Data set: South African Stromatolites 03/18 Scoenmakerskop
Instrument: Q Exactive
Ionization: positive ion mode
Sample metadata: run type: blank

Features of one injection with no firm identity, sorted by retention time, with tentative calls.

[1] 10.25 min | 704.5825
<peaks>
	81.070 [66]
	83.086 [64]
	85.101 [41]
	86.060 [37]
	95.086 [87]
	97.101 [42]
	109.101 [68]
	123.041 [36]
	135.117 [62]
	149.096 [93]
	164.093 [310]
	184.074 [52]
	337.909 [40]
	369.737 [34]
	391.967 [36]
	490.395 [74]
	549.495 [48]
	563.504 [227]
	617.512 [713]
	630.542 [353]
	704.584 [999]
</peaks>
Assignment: Low-mass fragments fit 135.117 C10H15+, 109.101 C8H13+, 97.101 C7H13+, 95.086 C7H11+, 86.060 C4H8NO+, 85.101 C6H13+, 83.086 C6H11+, 81.070 C6H9+.

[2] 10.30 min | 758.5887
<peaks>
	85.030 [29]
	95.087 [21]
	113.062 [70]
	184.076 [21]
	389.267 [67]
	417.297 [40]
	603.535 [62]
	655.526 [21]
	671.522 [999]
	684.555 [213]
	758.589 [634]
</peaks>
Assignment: Best ion formula, uncertain: C46H80NO7+. This scan alone may not settle the call.
Annotated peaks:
- 758.589: C46H80NO7+ precursor
- 684.555: C43H74NO5+ (loss of C3H6O2)
- 671.522: C42H71O6+ (loss of C4H9NO)
- 603.535: C39H71O4+
- 417.297: C26H41O4+
- 389.267: C24H37O4+

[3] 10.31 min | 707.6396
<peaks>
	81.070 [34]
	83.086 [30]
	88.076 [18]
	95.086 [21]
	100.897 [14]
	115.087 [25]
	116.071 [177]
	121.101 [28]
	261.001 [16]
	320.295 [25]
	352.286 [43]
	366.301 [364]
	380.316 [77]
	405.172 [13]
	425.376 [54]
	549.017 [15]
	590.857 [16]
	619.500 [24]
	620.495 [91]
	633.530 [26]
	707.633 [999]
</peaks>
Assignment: Low-mass fragments fit 121.101 C9H13+, 116.071 C5H10NO2+, 115.087 C5H11N2O+, 95.086 C7H11+, 83.086 C6H11+, 81.070 C6H9+.

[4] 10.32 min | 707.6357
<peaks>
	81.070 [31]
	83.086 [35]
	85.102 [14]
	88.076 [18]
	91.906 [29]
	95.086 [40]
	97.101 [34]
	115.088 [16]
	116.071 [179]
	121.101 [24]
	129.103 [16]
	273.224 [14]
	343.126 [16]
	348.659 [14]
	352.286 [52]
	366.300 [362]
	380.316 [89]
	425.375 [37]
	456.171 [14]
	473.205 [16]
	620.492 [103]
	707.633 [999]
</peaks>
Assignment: Low-mass fragments fit 121.101 C9H13+, 116.071 C5H10NO2+, 97.101 C7H13+, 95.086 C7H11+, 88.076 C4H10NO+, 83.086 C6H11+, 81.070 C6H9+.

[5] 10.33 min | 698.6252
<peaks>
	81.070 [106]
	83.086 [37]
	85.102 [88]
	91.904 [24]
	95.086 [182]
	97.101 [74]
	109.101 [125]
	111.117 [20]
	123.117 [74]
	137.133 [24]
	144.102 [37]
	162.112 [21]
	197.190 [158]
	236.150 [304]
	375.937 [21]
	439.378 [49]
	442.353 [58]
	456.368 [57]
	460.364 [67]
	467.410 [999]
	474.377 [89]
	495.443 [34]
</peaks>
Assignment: Composition C42H84NO6+; not identified further. Class: Glycerolipids. This scan alone may not settle the call.
Annotated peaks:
- 474.377: C26H52NO6+
- 467.410: C29H55O4+
- 460.364: C25H50NO6+
- 456.368: C26H50NO5+
- 442.353: C25H48NO5+
- 439.378: C27H51O4+
- 236.150: C10H22NO5+
- 197.190: C13H25O+
- 123.117: C9H15+
- 109.101: C8H13+
- 97.101: C7H13+
- 95.086: C7H11+
- 85.102: C6H13+
- 81.070: C6H9+

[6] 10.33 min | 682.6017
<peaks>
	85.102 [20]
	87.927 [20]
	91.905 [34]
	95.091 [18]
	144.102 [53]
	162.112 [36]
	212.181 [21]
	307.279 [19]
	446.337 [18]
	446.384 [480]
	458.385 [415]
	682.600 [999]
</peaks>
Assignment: Formula candidates: C41H80NO6+, score 0.45.

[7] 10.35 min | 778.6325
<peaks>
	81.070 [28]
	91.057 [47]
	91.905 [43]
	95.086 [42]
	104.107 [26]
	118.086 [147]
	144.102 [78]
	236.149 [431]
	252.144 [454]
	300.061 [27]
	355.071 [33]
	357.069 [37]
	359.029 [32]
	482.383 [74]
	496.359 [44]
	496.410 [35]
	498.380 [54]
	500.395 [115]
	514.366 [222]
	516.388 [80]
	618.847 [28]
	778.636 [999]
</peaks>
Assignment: Low-mass fragments fit 118.086 C5H12NO2+, 104.107 C5H14NO+, 95.086 C7H11+, 81.070 C6H9+.

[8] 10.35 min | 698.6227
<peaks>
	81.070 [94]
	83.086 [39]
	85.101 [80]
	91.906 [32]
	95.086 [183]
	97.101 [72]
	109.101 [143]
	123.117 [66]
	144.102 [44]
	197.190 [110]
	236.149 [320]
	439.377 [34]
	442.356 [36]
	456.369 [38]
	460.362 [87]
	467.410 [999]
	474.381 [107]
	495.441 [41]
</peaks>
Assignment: Low-mass fragments fit 123.117 C9H15+, 109.101 C8H13+, 97.101 C7H13+, 95.086 C7H11+, 85.101 C6H13+, 81.070 C6H9+.

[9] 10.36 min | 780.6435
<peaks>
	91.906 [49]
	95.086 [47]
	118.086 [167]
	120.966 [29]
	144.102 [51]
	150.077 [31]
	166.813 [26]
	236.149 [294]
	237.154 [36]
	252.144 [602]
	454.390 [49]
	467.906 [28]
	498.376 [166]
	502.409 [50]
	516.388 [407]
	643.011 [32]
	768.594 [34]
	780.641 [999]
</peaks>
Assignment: Low-mass fragments fit 118.086 C5H12NO2+, 95.086 C7H11+.

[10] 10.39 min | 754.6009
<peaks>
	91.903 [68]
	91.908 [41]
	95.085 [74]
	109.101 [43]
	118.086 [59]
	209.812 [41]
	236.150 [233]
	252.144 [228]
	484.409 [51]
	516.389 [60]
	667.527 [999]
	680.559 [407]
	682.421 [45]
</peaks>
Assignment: Low-mass fragments fit 118.086 C5H12NO2+, 95.085 C7H11+.

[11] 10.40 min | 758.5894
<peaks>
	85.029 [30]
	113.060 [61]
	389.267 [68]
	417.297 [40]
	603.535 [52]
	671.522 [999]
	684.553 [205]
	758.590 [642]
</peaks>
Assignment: Best ion formula, uncertain: C46H80NO7+. This scan alone may not settle the call.
Annotated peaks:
- 758.590: C46H80NO7+ precursor
- 684.553: C43H74NO5+ (loss of C3H6O2)
- 671.522: C42H71O6+ (loss of C4H9NO)
- 603.535: C39H71O4+
- 389.267: C24H37O4+
- 113.060: C6H9O2+

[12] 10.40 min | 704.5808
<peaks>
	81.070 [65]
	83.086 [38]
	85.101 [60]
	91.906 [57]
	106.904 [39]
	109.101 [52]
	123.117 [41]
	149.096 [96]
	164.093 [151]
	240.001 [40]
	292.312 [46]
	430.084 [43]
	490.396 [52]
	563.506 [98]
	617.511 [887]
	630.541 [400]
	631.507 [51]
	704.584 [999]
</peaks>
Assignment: Low-mass fragments fit 109.101 C8H13+, 85.101 C6H13+, 81.070 C6H9+.

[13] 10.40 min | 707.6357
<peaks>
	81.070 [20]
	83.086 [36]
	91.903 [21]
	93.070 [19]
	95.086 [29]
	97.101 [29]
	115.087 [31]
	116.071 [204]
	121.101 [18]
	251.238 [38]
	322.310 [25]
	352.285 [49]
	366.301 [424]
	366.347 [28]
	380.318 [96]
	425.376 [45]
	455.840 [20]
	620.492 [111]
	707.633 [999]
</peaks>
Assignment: Low-mass fragments fit 116.071 C5H10NO2+, 115.087 C5H11N2O+, 97.101 C7H13+, 95.086 C7H11+, 83.086 C6H11+.

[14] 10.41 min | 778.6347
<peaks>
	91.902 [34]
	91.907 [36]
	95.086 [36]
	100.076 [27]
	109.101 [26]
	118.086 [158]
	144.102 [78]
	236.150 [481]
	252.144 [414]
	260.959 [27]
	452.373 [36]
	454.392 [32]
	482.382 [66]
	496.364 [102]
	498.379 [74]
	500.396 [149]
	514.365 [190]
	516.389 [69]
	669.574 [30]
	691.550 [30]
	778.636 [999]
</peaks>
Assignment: Low-mass fragments fit 118.086 C5H12NO2+, 109.101 C8H13+, 95.086 C7H11+.

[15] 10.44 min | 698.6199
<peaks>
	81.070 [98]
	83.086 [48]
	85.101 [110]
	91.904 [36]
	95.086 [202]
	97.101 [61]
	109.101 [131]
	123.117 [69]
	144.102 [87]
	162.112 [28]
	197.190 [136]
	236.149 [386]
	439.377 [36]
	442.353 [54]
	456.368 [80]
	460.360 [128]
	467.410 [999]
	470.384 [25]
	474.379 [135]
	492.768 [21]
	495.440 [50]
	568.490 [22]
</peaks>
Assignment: Low-mass fragments fit 123.117 C9H15+, 109.101 C8H13+, 97.101 C7H13+, 95.086 C7H11+, 85.101 C6H13+, 81.070 C6H9+.

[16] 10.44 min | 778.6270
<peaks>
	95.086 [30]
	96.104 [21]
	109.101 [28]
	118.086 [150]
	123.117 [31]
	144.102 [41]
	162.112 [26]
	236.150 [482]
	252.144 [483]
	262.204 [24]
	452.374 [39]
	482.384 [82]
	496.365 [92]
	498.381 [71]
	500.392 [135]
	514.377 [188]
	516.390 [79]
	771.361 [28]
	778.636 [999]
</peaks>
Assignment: Low-mass fragments fit 123.117 C9H15+, 118.086 C5H12NO2+, 109.101 C8H13+, 95.086 C7H11+.

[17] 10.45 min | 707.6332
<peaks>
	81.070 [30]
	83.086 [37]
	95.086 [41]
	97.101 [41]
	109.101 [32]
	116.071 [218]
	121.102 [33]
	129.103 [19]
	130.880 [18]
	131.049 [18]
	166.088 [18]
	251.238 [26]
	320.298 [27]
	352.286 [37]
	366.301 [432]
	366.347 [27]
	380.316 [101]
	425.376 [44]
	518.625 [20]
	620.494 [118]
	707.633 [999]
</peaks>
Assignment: Low-mass fragments fit 121.102 C9H13+, 116.071 C5H10NO2+, 109.101 C8H13+, 97.101 C7H13+, 95.086 C7H11+, 83.086 C6H11+, 81.070 C6H9+. Formula candidates: C43H83N2O5+, score 0.09.

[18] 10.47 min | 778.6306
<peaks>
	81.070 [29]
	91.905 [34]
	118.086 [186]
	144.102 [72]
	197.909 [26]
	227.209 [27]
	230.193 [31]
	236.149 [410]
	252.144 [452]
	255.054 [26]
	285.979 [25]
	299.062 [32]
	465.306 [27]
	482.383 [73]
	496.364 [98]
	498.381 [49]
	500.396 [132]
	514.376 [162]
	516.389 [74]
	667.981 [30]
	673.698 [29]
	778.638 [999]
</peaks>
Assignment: Low-mass fragments fit 118.086 C5H12NO2+, 81.070 C6H9+.

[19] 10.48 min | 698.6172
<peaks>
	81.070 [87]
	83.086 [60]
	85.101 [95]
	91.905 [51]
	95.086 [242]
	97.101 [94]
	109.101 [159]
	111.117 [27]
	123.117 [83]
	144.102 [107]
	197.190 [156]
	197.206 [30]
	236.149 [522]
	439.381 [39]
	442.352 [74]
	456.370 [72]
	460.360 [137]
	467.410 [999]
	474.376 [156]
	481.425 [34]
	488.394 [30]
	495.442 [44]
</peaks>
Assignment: Low-mass fragments fit 123.117 C9H15+, 109.101 C8H13+, 97.101 C7H13+, 95.086 C7H11+, 85.101 C6H13+, 83.086 C6H11+, 81.070 C6H9+.

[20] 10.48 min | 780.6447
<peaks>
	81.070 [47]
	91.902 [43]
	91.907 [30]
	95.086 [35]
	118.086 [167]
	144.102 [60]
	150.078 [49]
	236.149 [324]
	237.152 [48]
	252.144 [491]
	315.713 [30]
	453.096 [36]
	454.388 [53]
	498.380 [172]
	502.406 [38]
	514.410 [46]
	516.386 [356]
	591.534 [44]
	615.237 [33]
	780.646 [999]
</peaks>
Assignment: Low-mass fragments fit 118.086 C5H12NO2+, 95.086 C7H11+, 81.070 C6H9+.

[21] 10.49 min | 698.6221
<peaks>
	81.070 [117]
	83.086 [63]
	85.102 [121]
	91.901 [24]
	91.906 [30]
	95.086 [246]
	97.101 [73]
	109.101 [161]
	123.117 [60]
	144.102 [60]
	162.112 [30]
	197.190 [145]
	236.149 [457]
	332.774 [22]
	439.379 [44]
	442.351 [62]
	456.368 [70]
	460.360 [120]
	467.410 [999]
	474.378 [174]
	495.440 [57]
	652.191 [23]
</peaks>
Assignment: Low-mass fragments fit 123.117 C9H15+, 109.101 C8H13+, 97.101 C7H13+, 95.086 C7H11+, 85.102 C6H13+, 83.086 C6H11+, 81.070 C6H9+.

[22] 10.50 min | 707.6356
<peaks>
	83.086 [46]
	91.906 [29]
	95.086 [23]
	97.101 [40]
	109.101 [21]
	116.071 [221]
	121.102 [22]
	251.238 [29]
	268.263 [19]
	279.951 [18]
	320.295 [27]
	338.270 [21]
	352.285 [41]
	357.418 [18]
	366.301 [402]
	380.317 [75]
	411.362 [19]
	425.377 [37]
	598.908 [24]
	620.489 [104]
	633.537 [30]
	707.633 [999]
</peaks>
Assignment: Low-mass fragments fit 121.102 C9H13+, 116.071 C5H10NO2+, 109.101 C8H13+, 97.101 C7H13+, 95.086 C7H11+, 83.086 C6H11+.
